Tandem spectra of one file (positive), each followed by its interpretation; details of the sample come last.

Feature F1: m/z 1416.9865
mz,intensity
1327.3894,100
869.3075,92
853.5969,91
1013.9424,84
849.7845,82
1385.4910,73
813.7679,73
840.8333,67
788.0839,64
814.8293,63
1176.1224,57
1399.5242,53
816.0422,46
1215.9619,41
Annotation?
Tentative composition C77H144NO17P2+. Some main peaks are unassigned, so the spectrum may be mixed. It comes off at 65.6 min.

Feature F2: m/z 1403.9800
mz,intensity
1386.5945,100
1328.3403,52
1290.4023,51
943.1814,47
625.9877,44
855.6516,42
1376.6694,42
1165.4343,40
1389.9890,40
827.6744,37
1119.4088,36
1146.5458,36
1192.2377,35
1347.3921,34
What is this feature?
Tentative composition C77H145O17P2+. Another ion of the same compound would help confirm this. Some main peaks are unassigned, so the spectrum may be mixed. It comes off at 65.8 min.

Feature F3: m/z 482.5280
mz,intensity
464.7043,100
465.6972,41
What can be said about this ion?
Composition C32H68NO+; not identified further. A better scan would help confirm this. It comes off at 62.3 min.

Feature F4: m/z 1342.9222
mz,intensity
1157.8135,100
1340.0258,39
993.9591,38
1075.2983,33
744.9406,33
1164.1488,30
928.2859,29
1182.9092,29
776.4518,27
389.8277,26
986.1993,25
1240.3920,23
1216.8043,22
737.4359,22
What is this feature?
Tentative composition C84H130NO8P2+. Another ion of the same compound would help confirm this. Some main peaks are unassigned, so the spectrum may be mixed. It comes off at 59.3 min.

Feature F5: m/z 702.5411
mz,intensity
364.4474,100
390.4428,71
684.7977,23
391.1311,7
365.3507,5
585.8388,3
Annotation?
Tentative composition C39H77NO7P+. Some main peaks are unassigned, so the spectrum may be mixed. It comes off at 58.1 min.

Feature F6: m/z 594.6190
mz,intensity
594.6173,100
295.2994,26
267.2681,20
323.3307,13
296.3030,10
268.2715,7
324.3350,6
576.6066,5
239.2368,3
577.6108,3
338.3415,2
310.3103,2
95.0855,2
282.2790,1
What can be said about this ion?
Ranked ion formulas (unconfirmed): C39H80NO2+, score 0.82. Top candidate: [M+H]+ of C39H79NO2. Assuming C39H80NO2+: fragment formulas: 576.6066 C39H78NO+, 338.3415 C22H44NO+, 323.3307 C22H43O+, 310.3103 C20H40NO+, 295.2994 C20H39O+, 282.2790 C18H36NO+, 267.2681 C18H35O+, 239.2368 C16H31O+, 95.0855 C7H11+. It comes off at 63.6 min.

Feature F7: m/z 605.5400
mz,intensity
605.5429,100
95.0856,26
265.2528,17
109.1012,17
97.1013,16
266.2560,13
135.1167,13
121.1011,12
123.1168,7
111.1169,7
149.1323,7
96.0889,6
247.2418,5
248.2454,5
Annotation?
Tentative composition C39H71O4+. It comes off at 62.2 min.

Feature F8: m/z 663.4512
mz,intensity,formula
551.3282,100,C34H48O4P+
495.2652,91,C30H40O4P+
607.3907,38,C38H56O4P+ (C4H8 lost)
439.2033,11,C26H32O4P+
663.4526,5,C42H64O4P+ (precursor)
Which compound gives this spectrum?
[M+H]+ of C42H63O4P, probably Tris(2,4-di-tert-butylphenyl)phosphate, CC(C)(C)c1ccc(OP(=O)(Oc2ccc(C(C)(C)C)cc2C(C)(C)C)Oc2ccc(C(C)(C)C)cc2C(C)(C)C)c(C(C)(C)C)c1. Class: Organic phosphoric acids and derivatives. Estimated probability 0.80. It comes off at 59.2 min.
Possible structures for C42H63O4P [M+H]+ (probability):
- Tris(2,4-di-tert-butylphenyl)phosphate, CC(C)(C)c1ccc(OP(=O)(Oc2ccc(C(C)(C)C)cc2C(C)(C)C)Oc2ccc(C(C)(C)C)cc2C(C)(C)C)c(C(C)(C)C)c1 0.80
- tris(3,5-ditert-butylphenyl) phosphate, CC(C)(C)c1cc(OP(=O)(Oc2cc(C(C)(C)C)cc(C(C)(C)C)c2)Oc2cc(C(C)(C)C)cc(C(C)(C)C)c2)cc(C(C)(C)C)c1 0.04
- other 0.16

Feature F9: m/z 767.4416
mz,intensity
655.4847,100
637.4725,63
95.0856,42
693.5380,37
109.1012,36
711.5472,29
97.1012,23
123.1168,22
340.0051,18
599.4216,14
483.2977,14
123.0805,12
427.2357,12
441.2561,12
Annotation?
By mass alone: 123.1168 C9H15+, 109.1012 C8H13+, 97.1012 C7H13+, 95.0856 C7H11+. It comes off at 65.6 min.

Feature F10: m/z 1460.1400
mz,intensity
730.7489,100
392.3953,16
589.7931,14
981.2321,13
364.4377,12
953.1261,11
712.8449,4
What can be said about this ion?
Composition C82H161N2O14P2+; not identified further. Another ion of the same compound would help confirm this. Some main peaks are unassigned, so the spectrum may be mixed. It comes off at 61.1 min.

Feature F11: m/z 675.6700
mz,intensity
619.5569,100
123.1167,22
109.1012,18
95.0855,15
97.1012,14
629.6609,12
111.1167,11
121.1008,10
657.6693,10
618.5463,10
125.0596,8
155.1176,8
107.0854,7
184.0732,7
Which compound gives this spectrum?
By mass alone: 123.1167 C9H15+, 121.1008 C9H13+, 111.1167 C8H15+, 109.1012 C8H13+, 107.0854 C8H11+, 97.1012 C7H13+, 95.0855 C7H11+. It comes off at 66.5 min.

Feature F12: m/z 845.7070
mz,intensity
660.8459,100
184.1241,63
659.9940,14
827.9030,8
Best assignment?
Tentative composition C48H98N2O7P+. A better scan would help confirm this. Some main peaks are unassigned, so the spectrum may be mixed. It comes off at 61.3 min.

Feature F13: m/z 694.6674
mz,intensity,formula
310.3104,100,C20H40NO+
292.2999,83,C20H38N+
282.2790,77,C18H36NO+
328.3206,74,C20H42NO2+
300.2893,54,C18H38NO2+
264.2684,54,C18H34N+
676.6534,38,
323.3304,36,C22H43O+
658.6459,30,C44H84NO2+ (2 H2O lost)
95.0856,30,C7H11+
109.1012,25,C8H13+
97.1012,23,C7H13+
356.3890,23,C23H50NO+
293.2837,21,C20H37O+
What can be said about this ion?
C44H88NO4+; most likely C44H87NO4 as [M+H]+. No structure assigned. Class: Sphingolipids. Estimated probability 0.71. It comes off at 62.9 min.

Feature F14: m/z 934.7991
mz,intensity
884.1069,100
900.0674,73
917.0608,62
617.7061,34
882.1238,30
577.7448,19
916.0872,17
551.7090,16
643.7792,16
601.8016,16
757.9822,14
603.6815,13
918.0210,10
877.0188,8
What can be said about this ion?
Tentative composition C57H108NO8+. A better scan would help confirm this. Some main peaks are unassigned, so the spectrum may be mixed. It comes off at 67.2 min.

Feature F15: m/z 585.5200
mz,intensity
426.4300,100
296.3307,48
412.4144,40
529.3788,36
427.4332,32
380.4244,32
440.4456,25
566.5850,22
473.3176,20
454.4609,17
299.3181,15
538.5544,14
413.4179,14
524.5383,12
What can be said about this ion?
Ranked ion formulas (unconfirmed): C34H69N2O5+, score 0.09. It comes off at 58.3 min.

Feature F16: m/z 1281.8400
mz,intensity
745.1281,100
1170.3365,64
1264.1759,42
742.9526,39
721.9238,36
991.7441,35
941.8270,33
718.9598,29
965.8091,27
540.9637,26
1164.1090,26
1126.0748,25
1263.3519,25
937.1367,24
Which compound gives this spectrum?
Tentative composition C70H121O20+. Some main peaks are unassigned, so the spectrum may be mixed. It comes off at 55.6 min.

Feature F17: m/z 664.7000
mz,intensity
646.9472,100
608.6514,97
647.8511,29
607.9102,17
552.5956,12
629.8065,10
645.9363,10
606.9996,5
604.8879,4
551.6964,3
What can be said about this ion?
Composition C44H90NO2+; not identified further. A better scan would help confirm this. It comes off at 64.7 min.

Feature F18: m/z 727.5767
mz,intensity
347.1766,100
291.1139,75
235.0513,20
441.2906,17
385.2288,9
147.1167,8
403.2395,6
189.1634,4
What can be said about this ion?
By mass alone: 147.1167 C11H15+. Ranked ion formulas (unconfirmed): C46H80O4P+, score 0.13. It comes off at 65.7 min.

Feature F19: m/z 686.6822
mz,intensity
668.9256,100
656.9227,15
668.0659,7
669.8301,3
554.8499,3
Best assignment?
Composition C46H88NO2+; not identified further. A better scan would help confirm this. Some main peaks are unassigned, so the spectrum may be mixed. It comes off at 67.3 min.

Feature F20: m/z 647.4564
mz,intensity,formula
535.3329,100,C34H48O3P+
591.3956,62,C38H56O3P+ (C4H8 lost)
647.4581,11,C42H64O3P+ (precursor)
479.2707,5,C30H40O3P+
Best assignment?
[M+H]+ of C42H63O3P, probably Irgafos 168, CC(C)(C)c1ccc(OP(Oc2ccc(C(C)(C)C)cc2C(C)(C)C)Oc2ccc(C(C)(C)C)cc2C(C)(C)C)c(C(C)(C)C)c1. Estimated probability 0.83. It comes off at 57.0 min.
Possible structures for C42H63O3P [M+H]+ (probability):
- Irgafos 168, CC(C)(C)c1ccc(OP(Oc2ccc(C(C)(C)C)cc2C(C)(C)C)Oc2ccc(C(C)(C)C)cc2C(C)(C)C)c(C(C)(C)C)c1 0.83
- other 0.17

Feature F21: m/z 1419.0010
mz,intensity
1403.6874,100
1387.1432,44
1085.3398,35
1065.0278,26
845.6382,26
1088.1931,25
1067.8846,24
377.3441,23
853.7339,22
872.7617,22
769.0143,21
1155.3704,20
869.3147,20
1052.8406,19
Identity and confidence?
Tentative composition C77H146NO17P2+. Some main peaks are unassigned, so the spectrum may be mixed. It comes off at 67.8 min.

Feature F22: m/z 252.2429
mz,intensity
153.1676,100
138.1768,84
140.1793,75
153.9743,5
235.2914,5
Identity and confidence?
Composition C15H30N3+; not identified further. A better scan would help confirm this. Some main peaks are unassigned, so the spectrum may be mixed. It comes off at 63.4 min.

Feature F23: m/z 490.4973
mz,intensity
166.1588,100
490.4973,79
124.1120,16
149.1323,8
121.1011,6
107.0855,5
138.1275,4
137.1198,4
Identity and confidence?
Ranked ion formulas (unconfirmed): C33H64NO+, score 0.81. Assuming C33H64NO+: main product ions: 166.1588 C11H20N+, 149.1323 C11H17+, 138.1275 C9H16N+, 124.1120 C8H14N+, 121.1011 C9H13+, 107.0855 C8H11+. It comes off at 67.0 min.

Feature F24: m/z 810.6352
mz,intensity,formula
392.4241,100,C27H54N+
419.4824,44,
390.4105,41,C27H52N+
792.9044,36,
751.8395,15,
421.5133,15,
388.4060,10,
669.7772,10,
754.8130,9,
446.4802,6,
474.5818,6,
792.2412,5,
364.3622,5,
420.3882,4,
Identity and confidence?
Tentative composition C47H89NO7P+. Class: Glycerophospholipids. Estimated probability 0.68. It comes off at 64.4 min.

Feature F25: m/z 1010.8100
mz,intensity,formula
603.5336,100,C39H71O4+
310.3101,92,C20H40NO+
95.0855,51,C7H11+
154.0262,49,C3H9NO4P+
265.2520,35,C18H33O+
135.1165,33,C10H15+
109.1011,32,C8H13+
121.1010,32,C9H13+
97.1012,31,C7H13+
149.1324,18,C11H17+
123.1167,13,C9H15+
247.2413,13,C18H31+
93.0698,13,C7H9+
111.1167,13,C8H15+
Best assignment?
C59H113NO9P+; most likely C59H112NO9P as [M+H]+. No structure assigned. Class: Glycerophospholipids. Estimated probability 0.86. It comes off at 66.8 min.
Possible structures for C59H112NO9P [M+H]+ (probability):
- CCCCCCCCC=CCCCCCCCC(=O)OCC(COP(=O)(O)OCCNC(=O)CCCCCCCCCCCCCCCCC)OC(=O)CCCCCCCC=CCCCCCCCC 0.43
- other 0.57

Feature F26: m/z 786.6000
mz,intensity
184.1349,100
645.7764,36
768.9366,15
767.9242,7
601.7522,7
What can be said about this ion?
Tentative composition C44H85NO8P+. A better scan would help confirm this. It comes off at 61.9 min.

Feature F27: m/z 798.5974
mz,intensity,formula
184.1234,100,C14H16+•
739.7637,67,
615.7744,3,
Annotation?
Tentative composition C45H85NO8P+. A better scan would help confirm this. Estimated probability 0.72. It comes off at 55.9 min.

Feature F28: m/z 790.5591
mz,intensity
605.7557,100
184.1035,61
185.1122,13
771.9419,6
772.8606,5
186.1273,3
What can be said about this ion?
Tentative composition C42H81NO10P+. A better scan would help confirm this. Some main peaks are unassigned, so the spectrum may be mixed. It comes off at 61.3 min.

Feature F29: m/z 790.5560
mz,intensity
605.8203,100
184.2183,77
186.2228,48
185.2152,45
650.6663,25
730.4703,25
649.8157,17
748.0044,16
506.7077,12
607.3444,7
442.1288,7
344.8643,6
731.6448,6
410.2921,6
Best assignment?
Tentative composition C42H81NO10P+. A better scan would help confirm this. It comes off at 56.2 min.

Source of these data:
Organism or sample type: Homo sapiens
Acquired on: LTQ Orbitrap Velos
Run details: method: lipidomics LC-MS/MS positive mode, HSS T3 column, LTQ Orbitrap Velos; time: 12 h; material: primary human airway epithelial cells; treatment: mock infection
Data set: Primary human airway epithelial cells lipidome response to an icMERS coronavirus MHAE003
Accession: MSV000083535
